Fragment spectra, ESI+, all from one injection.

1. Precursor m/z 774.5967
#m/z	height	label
292.3004	47	C20H38N+
305.2842	33
385.2737	1000
390.2770	623	C20H41NO4P+
508.2820	101
633.5235	414	C36H74O6P+
756.5282	62
-> Tentative composition C43H85NO8P+. Likely class: Glycerophospholipids. Retention 6.7 min.

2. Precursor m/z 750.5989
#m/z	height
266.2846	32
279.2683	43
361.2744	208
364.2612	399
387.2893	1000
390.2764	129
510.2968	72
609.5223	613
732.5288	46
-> Candidate ion formulas, none certain: C41H85NO8P+ 0.58; C48H80NO5+ 0.28. The first would be C41H84NO8P as [M+H]+. Under C41H85NO8P+: fragments: 609.5223 C34H74O6P+, 390.2764 C20H41NO4P+, 387.2893 C25H39O3+, 364.2612 C18H39NO4P+, 361.2744 C23H37O3+, 279.2683 C19H35O+. Retention 6.7 min.

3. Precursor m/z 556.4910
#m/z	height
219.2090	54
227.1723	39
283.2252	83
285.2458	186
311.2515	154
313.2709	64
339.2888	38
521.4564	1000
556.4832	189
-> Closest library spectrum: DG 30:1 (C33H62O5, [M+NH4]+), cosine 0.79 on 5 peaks; too weak to name it. Candidate ion formulas, none certain: C33H66NO5+ 0.42. Precursor loses H2O + NH3 to 521.4564. Retention 7.0 min.

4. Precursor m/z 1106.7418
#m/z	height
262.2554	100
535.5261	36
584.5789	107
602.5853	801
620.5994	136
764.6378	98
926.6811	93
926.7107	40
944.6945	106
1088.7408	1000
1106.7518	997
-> Precursor loses H2O to 1088.7408, C6H10O5 to 944.6945. Retention 7.2 min.

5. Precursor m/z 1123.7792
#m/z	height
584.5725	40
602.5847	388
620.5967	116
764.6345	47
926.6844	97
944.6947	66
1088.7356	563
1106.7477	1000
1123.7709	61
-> Tentative composition C58H111N2O18+. Retention 7.2 min.

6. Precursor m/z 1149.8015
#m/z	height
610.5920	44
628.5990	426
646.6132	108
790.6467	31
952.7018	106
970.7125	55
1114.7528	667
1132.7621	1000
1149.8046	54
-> Tentative composition C60H113N2O18+. Another ion of the same compound would help confirm this. Retention 7.2 min.

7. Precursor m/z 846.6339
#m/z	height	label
184.0745	133	C5H15NO4P+
788.6124	1000	C48H85O6P+•
-> C50H89NO7P+; most likely C50H88NO7P as [M+H]+. No structure assigned. Retention 7.2 min.

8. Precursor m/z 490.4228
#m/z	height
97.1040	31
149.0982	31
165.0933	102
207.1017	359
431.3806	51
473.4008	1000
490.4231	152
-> Candidate ion formulas, none certain: C31H56NO3+ 0.54. Under C31H56NO3+: fragments: 473.4008 C31H53O3+, 207.1017 C12H15O3+. Precursor loses NH3 to 473.4008. Retention 7.3 min.

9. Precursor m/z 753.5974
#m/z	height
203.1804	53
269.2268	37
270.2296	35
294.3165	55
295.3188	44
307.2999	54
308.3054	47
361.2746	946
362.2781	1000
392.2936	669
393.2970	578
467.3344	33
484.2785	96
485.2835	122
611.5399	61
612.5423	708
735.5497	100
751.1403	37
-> Candidate ion formulas, none certain: C43H81N2O8+ 0.09. Retention 7.3 min.

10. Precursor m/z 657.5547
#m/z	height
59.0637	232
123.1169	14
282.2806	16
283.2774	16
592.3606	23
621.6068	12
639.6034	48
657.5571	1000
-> Tentative composition C41H73N2O4+. Another ion of the same compound would help confirm this. Retention 7.5 min.

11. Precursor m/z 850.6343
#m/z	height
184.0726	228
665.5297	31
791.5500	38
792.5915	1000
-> Tentative composition C47H89NNaO10+. Another ion of the same compound would help confirm this. Retention 7.5 min.

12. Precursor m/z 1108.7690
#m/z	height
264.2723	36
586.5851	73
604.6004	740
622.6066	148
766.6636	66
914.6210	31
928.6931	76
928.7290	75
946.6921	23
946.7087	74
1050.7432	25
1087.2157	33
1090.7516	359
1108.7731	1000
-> Ion formula C58H110NO18+; adduct and structure open. Retention 7.6 min.

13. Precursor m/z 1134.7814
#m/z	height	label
262.2539	67	C18H32N+
612.6110	80
630.6172	720	C42H80NO2+
648.6271	164	C42H82NO3+
792.6751	76	C48H90NO7+
954.7146	147
954.7550	37
972.7271	79
1116.7701	781
1134.7825	1000	precursor
-> Ion formula C60H112NO18+; adduct and structure open. Retention 7.6 min.

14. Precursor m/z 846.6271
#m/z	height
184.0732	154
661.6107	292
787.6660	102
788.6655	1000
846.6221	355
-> Tentative composition C48H90NNaO7P+. Another ion of the same compound would help confirm this. Retention 7.6 min.

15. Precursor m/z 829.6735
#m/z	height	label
184.0732	113	C5H15NO4P+
185.0793	11
198.0840	26
622.6008	13
640.6256	24	C40H82NO4+
648.6227	34
648.6521	20
649.6299	214	C46H81O+
666.6417	79	C42H84NO4+
667.6373	348
770.6018	11
771.6160	26
809.6439	11
814.6754	11
829.6752	1000	precursor
-> Tentatively the lipid SM 42:2;O3 (C47H93N2O7P, [M+H]+). Retention 7.7 min.

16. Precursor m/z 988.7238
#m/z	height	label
262.2520	67	C18H32N+
280.2576	30
384.3836	35
616.6066	62	C41H78NO2+
628.6008	334
630.6172	53	C42H80NO2+
646.6090	667
664.6258	72	C42H82NO4+
790.6401	45	C44H88NO10+
808.6661	420	C48H90NO8+
826.6637	89	C44H92NO12+
970.7141	1000	C54H100NO13+ (H2O lost)
988.7284	668	precursor
-> Tentatively the lipid Hex2Cer 42:2;O3 (C54H101NO14, [M+H]+). Retention 7.7 min.

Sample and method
Organism or sample type: Mus musculus
Health: control
Material: Kidney
Genotype: db/m control
Method: positive ion mode
Study: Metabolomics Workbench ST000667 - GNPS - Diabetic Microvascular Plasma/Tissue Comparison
